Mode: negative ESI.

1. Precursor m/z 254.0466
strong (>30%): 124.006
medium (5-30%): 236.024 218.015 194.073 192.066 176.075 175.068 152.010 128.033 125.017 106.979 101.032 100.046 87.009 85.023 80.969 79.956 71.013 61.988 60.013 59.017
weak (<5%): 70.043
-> Fragments with one fitting formula: 87.009 C3H3O3-, 71.013 C3H3O2-. It comes off at 348 s.

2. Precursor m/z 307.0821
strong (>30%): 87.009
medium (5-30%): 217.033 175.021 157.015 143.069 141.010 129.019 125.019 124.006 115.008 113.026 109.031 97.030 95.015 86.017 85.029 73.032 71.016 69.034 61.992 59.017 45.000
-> Fragments with one fitting formula: 113.026 C5H5O3-, 95.015 C5H3O2-, 87.009 C3H3O3-, 71.016 C3H3O2-. It comes off at 348 s.

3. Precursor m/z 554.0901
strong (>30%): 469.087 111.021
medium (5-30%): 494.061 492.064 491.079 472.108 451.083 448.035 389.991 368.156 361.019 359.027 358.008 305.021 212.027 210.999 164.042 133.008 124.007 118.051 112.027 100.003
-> Fragments with one fitting formula: 118.051 C4H8NO3-, 100.003 C3H2NO3-. It comes off at 348 s.

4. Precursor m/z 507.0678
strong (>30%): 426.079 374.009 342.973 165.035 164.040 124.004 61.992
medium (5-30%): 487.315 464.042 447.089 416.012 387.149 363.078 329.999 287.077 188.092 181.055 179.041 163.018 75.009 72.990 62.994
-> Mass differences fit C3H9NO2 to 416.012. Fragments with one fitting formula: 75.009 C2H3O3-. It comes off at 348 s.

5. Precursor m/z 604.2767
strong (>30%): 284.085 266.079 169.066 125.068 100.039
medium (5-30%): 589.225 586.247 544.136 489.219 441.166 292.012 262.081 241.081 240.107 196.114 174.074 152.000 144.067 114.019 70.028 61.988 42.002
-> No confident match or formula. It comes off at 348 s.

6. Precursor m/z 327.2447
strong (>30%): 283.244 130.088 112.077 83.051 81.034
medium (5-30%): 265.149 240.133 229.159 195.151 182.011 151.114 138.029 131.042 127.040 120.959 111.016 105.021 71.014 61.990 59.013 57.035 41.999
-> Fragments with one fitting formula: 71.014 C3H3O2-, 59.013 C2H3O2-, 57.035 C3H5O-. It comes off at 349 s.

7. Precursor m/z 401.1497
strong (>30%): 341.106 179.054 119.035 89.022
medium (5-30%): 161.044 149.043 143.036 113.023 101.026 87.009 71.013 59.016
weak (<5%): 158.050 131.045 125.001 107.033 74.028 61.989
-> Fragments with one fitting formula: 87.009 C3H3O3-, 71.013 C3H3O2-. It comes off at 349 s.

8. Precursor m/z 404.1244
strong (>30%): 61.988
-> Tentative formulas, best first: C19H19FN3O6-, score 0.28. It comes off at 349 s.

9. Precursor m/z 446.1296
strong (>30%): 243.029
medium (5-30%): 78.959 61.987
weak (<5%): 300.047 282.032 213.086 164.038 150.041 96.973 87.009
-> Tentative formulas, best first: C17H25N3O9P-, score 0.13. It comes off at 349 s.

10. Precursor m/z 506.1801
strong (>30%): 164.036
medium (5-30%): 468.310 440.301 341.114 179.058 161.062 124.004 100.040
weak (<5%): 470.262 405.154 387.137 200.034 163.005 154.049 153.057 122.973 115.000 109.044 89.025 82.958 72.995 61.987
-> Tentative formulas, best first: C21H33NO11P-, score 0.15. It comes off at 349 s.

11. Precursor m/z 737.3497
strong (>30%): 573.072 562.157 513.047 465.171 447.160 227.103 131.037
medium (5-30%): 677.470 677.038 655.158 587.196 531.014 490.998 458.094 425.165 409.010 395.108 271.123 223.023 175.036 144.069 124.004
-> No annotation. It comes off at 349 s.

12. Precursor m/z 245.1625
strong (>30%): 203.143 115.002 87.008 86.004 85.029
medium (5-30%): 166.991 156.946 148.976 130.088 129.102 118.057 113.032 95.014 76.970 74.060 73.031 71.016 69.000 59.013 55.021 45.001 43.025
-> Fragments with one fitting formula: 74.060 C3H8NO-. The spectrum may be mixed. It comes off at 350 s.

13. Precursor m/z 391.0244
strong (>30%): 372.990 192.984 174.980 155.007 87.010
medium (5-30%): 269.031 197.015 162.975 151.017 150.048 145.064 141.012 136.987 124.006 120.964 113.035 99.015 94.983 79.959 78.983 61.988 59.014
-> Fragments with one fitting formula: 87.010 C3H3O3-, 59.014 C2H3O2-. It comes off at 350 s.

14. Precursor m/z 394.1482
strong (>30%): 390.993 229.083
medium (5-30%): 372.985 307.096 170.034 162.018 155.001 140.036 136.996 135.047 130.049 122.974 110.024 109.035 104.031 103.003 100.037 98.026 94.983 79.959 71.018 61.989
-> Fragments with one fitting formula: 103.003 C3H3O4-, 98.026 C4H4NO2-. It comes off at 351 s.

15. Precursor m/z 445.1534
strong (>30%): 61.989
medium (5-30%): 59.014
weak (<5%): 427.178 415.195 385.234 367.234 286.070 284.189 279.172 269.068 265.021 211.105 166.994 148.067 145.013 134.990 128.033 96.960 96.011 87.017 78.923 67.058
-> Fragments with one fitting formula: 59.014 C2H3O2-. Tentative formulas, best first: C21H25N4O5S-, score 0.17. It comes off at 351 s.

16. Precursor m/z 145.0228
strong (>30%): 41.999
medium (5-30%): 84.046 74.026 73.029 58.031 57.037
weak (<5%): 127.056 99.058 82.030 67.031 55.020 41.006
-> Fragments with one fitting formula: 74.026 C2H4NO2-, 73.029 C3H5O2-. It comes off at 352 s.

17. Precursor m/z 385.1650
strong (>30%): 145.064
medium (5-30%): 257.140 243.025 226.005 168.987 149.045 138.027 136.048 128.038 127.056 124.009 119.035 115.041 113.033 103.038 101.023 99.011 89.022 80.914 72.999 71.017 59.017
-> Fragments with one fitting formula: 115.041 C5H7O3-, 99.011 C4H3O3-. It comes off at 352 s.

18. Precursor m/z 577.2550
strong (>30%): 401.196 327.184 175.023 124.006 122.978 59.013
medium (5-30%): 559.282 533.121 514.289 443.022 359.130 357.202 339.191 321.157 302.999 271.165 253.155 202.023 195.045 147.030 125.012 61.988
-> Mass differences fit C12H20O10 to 253.155. Fragments with one fitting formula: 59.013 C2H3O2-. It comes off at 352 s.

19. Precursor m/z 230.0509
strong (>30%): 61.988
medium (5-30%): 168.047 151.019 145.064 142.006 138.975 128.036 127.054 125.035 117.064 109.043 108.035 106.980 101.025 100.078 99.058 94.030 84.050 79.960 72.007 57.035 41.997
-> Fragments with one fitting formula: 57.035 C3H5O-. It comes off at 353 s.

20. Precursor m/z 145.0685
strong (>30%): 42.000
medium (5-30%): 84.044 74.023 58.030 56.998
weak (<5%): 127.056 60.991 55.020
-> Not annotated. It comes off at 354 s.

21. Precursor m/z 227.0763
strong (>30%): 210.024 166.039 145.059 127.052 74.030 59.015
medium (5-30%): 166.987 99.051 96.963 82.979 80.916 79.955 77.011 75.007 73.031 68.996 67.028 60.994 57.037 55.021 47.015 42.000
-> Mass differences fit C6H12O6 to 47.015. Fragments with one fitting formula: 73.031 C3H5O2-, 59.015 C2H3O2-. It comes off at 354 s.

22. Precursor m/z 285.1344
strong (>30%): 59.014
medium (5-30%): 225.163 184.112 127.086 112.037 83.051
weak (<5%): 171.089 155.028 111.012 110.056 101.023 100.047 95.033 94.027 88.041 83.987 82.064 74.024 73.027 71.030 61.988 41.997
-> Fragments with one fitting formula: 59.014 C2H3O2-. Tentative formulas, best first: C15H17N4O2-, score 0.38. It comes off at 354 s.

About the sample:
Sample origin: Haliotis discus hannai
Mass spectrometer: ABI Sciex 5600 TripleTOF
Study design: Juvenile Pacific abalone were acclimated at 10 °C or 30 °C for 62 days, then exposed to acute 31 °C heat stress. Hepatopancreas metabolomes were compared before and after heat exposure to study metabolic adaptation to heat.
Material: hepatopancreas
Method: negative ion mode, HILIC
Acclimation: 30 °C for 62 days
Treatment: 31 °C acute heat for 3 hours
Run details: heat exposure: group H exposure to 31°C for 3hours
Study: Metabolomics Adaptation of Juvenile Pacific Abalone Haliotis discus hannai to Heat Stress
